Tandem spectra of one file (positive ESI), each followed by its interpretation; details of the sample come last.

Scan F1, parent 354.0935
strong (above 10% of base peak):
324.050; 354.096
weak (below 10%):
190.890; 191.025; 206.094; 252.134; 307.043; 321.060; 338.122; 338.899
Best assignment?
Ion formula C17H17NNaO6+; adduct and structure open. Another ion of the same compound would help confirm this. Eluted at 309 s.

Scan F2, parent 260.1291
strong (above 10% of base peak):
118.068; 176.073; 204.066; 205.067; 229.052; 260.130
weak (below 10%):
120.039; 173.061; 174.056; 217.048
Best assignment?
Ion formula probably C15H18NO3+. Eluted at 291 s.

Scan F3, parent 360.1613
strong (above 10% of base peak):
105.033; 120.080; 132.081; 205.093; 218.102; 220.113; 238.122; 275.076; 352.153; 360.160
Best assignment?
[M+H]+ of C23H21NO3; best candidate, uncertain: (2,3-diphenylmorpholin-2-yl) benzoate, O=C(OC1(c2ccccc2)OCCNC1c1ccccc1)c1ccccc1. This scan alone may not settle the call. Eluted at 342 s.
Ranked candidates for C23H21NO3 [M+H]+: 0.59 (2,3-diphenylmorpholin-2-yl) benzoate, O=C(OC1(c2ccccc2)OCCNC1c1ccccc1)c1ccccc1; 0.41 not listed

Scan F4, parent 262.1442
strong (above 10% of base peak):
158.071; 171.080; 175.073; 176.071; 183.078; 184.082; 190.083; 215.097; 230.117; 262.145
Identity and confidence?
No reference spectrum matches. Formula: undetermined. Neutral losses: CH4O to 230.117, C3H9NO2 to 171.080. Eluted at 361 s.

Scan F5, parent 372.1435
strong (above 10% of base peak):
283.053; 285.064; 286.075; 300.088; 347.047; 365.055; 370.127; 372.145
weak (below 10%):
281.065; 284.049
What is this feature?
Ion formula probably C20H22NO6+. Eluted at 276 s.

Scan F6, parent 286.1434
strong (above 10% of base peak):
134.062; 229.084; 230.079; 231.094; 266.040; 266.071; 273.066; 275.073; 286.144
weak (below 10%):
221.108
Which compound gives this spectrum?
Ion formula probably C17H20NO3+. Much of the strong signal is not assigned to this ion. Eluted at 335 s.

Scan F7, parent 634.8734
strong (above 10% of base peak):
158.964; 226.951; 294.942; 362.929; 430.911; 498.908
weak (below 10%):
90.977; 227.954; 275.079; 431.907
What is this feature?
Likely inorganic or metal-containing ion. Eluted at 874 s.

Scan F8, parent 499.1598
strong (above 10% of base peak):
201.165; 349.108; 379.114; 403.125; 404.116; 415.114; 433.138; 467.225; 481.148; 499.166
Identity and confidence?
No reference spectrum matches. Tentative formulas, best first: C25H24N4NaO6+ 0.08. Neutral losses: H2O to 481.148. Eluted at 209 s.

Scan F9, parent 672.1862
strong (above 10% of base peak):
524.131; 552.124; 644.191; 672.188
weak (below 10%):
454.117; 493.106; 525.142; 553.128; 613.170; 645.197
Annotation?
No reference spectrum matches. Formula: undetermined. Neutral losses: CO to 644.191. Eluted at 536 s.

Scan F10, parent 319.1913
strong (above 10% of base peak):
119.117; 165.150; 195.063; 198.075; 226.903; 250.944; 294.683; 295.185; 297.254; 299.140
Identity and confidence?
Ion formula probably C19H27O4+. This scan alone may not settle the call. Much of the strong signal is not assigned to this ion. Eluted at 497 s.

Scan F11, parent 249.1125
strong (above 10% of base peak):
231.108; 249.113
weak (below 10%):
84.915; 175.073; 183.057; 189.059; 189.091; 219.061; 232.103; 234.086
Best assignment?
Ion formula C14H17O4+; adduct and structure open. This scan alone may not settle the call. Eluted at 430 s.

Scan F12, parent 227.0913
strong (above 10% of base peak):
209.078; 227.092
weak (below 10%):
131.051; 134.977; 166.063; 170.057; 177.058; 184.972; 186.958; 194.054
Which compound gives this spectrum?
Ion formula probably C11H15O5+. Eluted at 251 s.

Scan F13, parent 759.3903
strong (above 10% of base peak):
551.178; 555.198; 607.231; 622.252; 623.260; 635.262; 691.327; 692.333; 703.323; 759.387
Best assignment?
Ion C48H55O8+, likely [M+H]+ of C48H54O8; structure open. Eluted at 765 s.

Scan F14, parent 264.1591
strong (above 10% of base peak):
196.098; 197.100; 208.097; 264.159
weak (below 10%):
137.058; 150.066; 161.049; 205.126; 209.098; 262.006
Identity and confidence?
Ion C15H22NO3+, likely [M+H]+ of C15H21NO3; structure open. This scan alone may not settle the call. Eluted at 387 s.

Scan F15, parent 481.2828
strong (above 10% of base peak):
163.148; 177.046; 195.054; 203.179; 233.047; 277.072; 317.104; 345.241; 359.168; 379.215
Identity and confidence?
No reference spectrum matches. Formula: undetermined. Small ions: 163.148 C12H19+. Eluted at 481 s.

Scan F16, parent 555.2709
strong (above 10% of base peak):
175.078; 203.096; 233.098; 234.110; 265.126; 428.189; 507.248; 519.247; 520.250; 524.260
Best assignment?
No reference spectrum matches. Formula: undetermined. Neutral losses: 2 H2O to 519.247. Eluted at 257 s.

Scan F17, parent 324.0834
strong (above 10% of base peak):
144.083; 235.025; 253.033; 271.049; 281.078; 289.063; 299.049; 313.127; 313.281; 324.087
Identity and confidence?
Ion formula probably C16H15NNaO5+. Another ion of the same compound would help confirm this. Much of the strong signal is not assigned to this ion. Eluted at 296 s.

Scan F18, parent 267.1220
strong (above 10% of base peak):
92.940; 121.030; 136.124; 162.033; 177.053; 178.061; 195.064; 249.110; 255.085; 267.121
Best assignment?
Ion formula probably C14H19O5+. Eluted at 272 s.

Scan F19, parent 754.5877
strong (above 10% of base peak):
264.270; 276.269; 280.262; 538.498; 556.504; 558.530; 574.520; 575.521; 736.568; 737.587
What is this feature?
A weak lead: HexCer 37:3;O3, C43H79NO9, [M+H]+. Eluted at 750 s.

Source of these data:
Source: Citrus sinensis
Acquired on: maXis 4G
Study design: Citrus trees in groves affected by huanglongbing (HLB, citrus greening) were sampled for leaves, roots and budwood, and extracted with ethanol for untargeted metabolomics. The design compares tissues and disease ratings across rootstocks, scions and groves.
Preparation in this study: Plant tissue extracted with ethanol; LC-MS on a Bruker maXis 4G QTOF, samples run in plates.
Hlb disease rating: 1
Strain: Parson Brown
Health: Survivor
Material: Roots
Genotype: rootstock: Sour Orange
Data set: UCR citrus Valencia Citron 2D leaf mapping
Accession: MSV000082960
